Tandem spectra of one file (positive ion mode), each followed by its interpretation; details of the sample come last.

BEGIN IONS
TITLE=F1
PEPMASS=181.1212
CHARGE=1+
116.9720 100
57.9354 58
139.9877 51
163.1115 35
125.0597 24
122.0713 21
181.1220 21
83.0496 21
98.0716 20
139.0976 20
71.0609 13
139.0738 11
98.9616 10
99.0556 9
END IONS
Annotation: Mass differences fit H2O to 163.1115, C4H8 to 125.0597. Best ion formula, uncertain: C11H17O2+. Some main peaks are unassigned, so the spectrum may be mixed. RT = 1060 s

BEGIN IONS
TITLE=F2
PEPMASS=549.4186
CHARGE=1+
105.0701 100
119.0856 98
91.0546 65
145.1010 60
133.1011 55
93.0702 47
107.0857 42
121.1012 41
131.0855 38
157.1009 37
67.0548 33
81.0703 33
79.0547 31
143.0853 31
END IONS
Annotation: Low-mass fragments fit 119.0856 C9H11+, 105.0701 C8H9+, 91.0546 C7H7+. RT = 1231 s

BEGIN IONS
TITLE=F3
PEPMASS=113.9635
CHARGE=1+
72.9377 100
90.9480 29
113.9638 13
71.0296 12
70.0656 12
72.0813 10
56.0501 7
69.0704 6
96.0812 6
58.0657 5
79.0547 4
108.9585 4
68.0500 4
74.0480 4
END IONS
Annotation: Probably not a sample metabolite as such: iron adduct ion, FeC2H4NO+. (p = 0.97). RT = 1334 s

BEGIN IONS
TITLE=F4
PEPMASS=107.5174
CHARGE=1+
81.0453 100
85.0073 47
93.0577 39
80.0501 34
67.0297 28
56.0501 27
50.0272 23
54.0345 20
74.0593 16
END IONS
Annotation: No annotation. RT = 1339 s

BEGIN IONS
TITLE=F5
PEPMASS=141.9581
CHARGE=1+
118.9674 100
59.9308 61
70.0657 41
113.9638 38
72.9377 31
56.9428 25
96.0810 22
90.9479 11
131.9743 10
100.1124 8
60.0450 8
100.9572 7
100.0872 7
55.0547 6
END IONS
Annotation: Likely inorganic or metal-containing ion. (p = 0.80). RT = 1325 s

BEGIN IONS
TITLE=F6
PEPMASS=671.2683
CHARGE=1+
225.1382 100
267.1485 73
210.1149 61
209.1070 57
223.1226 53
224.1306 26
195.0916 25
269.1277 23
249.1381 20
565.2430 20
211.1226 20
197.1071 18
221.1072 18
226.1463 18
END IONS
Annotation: Ranked ion formulas (unconfirmed): C33H45ClN2NaO9+ 0.13. RT = 979 s

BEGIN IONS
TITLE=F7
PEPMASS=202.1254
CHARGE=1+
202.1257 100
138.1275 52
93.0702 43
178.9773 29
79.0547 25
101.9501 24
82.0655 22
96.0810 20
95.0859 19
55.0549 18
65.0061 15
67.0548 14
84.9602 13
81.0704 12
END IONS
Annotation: [M+H]+ of C10H19NOS; probably 9-methanesulfinylnonanenitrile, C[S+]([O-])CCCCCCCCC#N or a near isomer. (p = 0.78). RT = 1497 s.
Ranked candidates for C10H19NOS [M+H]+: 9-methanesulfinylnonanenitrile, C[S+]([O-])CCCCCCCCC#N (0.35) | other (0.65)

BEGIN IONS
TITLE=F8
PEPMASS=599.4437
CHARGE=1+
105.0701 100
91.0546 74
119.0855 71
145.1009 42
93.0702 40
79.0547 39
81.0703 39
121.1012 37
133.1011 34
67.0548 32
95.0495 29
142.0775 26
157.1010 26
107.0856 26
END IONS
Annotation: Low-mass fragments fit 119.0855 C9H11+, 105.0701 C8H9+, 91.0546 C7H7+. Ranked ion formulas (unconfirmed): C41H59O3+ 0.81. The first would be C41H58O3 as [M+H]+. RT = 1236 s

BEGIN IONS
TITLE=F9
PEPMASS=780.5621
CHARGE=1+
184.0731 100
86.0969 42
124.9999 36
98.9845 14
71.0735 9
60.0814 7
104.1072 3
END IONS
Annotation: Low-mass fragments fit 86.0969 C5H12N+, 60.0814 C3H10N+. RT = 999 s

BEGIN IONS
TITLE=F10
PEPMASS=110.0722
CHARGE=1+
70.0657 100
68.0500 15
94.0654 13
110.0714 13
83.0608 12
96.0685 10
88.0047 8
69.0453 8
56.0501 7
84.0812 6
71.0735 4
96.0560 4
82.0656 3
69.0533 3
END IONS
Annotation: Mass differences fit HCN to 83.0608. Ion C5H8N3+, likely [M+H]+ of C5H7N3; structure open. (p = 0.76). RT = 1258 s

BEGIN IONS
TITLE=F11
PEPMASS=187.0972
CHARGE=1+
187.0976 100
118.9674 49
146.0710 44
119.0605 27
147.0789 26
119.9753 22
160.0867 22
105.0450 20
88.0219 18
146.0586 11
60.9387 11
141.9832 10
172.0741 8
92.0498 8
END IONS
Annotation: Mass differences fit HCN to 160.0867. Composition C10H11N4+; not identified further. (p = 0.93). RT = 1115 s

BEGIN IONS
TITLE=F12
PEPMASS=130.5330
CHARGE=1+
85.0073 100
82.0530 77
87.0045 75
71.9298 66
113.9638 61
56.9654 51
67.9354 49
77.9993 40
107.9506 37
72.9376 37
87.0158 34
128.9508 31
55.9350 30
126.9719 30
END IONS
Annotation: No confident match or formula. RT = 1348 s

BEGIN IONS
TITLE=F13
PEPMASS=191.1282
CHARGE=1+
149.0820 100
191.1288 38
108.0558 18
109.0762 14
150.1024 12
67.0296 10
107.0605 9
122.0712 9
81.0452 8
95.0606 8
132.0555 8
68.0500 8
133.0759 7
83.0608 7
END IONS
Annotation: Mass differences fit C3H6 to 149.0820. Ion C10H15N4+, likely [M+H]+ of C10H14N4; structure open. (p = 0.86). RT = 1159 s

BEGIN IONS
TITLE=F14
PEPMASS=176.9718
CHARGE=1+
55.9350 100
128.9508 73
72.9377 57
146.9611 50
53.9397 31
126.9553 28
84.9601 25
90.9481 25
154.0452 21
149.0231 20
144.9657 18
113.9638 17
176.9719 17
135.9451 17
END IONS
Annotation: Likely inorganic or metal-containing ion. (p = 0.80). RT = 1343 s

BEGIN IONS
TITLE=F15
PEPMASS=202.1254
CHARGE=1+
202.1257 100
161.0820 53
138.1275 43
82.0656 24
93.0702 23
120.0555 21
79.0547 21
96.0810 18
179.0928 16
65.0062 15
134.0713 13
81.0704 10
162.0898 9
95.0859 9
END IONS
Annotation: Ion C10H20NOS+, likely [M+H]+ of C10H19NOS; structure open. (p = 0.79). RT = 946 s.
Ranked candidates for C10H19NOS [M+H]+: 9-methanesulfinylnonanenitrile, C[S+]([O-])CCCCCCCCC#N (0.43) | other (0.57)

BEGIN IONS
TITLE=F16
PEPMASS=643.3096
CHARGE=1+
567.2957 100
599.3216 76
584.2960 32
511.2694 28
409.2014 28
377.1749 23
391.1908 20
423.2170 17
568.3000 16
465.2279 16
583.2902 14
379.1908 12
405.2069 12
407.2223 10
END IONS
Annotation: Mass differences fit CO2 to 599.3216, C2H4O2 to 583.2902, C5H8O4 to 511.2694. RT = 1076 s

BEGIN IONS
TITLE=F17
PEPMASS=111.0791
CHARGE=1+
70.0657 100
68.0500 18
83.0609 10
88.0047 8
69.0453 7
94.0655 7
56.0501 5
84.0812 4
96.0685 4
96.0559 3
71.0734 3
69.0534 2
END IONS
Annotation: Low-mass fragments fit 83.0609 C4H7N2+, 70.0657 C4H8N+, 68.0500 C4H6N+. RT = 989 s

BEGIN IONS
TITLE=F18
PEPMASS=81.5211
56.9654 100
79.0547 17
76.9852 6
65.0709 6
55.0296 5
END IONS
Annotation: Unassigned. RT = 1473 s

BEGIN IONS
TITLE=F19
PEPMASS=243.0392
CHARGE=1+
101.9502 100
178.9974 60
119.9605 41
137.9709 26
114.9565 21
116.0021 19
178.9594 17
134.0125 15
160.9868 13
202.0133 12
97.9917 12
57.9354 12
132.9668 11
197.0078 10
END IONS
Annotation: Likely inorganic or metal-containing ion. (p = 0.80). RT = 1340 s

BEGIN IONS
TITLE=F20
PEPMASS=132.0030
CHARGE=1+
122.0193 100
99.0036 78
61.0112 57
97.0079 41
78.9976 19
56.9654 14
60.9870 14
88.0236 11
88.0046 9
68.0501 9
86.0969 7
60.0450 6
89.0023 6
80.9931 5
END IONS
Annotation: No annotation. RT = 1373 s

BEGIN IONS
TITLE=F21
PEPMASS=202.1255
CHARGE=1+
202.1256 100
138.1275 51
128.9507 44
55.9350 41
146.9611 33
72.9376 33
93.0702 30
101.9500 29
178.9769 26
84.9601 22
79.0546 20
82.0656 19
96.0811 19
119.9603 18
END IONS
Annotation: Composition C10H20NOS+; not identified further. A better scan would help confirm this. RT = 1383 s

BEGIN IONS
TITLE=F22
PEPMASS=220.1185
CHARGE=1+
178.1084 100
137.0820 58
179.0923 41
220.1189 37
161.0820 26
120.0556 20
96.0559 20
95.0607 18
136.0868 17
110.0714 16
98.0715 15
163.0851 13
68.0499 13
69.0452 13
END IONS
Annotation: Mass differences fit C2H2O to 178.1084. Best ion formula, uncertain: C10H14N5O+. (p = 0.69). RT = 1043 s

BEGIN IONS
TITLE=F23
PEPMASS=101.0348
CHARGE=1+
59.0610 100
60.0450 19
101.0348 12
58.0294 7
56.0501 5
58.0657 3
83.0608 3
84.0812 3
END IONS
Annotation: Ion C3H5N2O2+, likely [M+H]+ of C3H4N2O2; structure open. Some main peaks are unassigned, so the spectrum may be mixed. RT = 1126 s

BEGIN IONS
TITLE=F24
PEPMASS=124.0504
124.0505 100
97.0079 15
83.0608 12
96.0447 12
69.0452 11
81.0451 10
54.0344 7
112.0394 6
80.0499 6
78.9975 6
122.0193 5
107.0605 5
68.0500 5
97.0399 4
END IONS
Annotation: Mass differences fit HCN to 97.0399, HNCO to 81.0451. Best ion formula, uncertain: C5H6N3O+. This spectrum alone may not be enough to confirm it. RT = 1489 s

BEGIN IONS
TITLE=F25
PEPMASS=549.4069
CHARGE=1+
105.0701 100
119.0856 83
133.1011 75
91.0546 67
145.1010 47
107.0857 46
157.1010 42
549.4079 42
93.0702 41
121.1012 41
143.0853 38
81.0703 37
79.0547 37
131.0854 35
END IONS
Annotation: Best ion formula, uncertain: C40H53O+. (p = 0.66). RT = 1236 s

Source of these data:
Source: Arabidopsis thaliana
Mass spectrometer: Q Exactive
Run details: genotype: wild type (Col); material: leaves; treatment: wounding; setting: ambient light; extract: methanol-water (1:1); method: C18 reverse phase, positive ESI, Q Exactive; time: 1 h after wounding
Project: Athaliana WT mutant 0-6h positive mode
Repository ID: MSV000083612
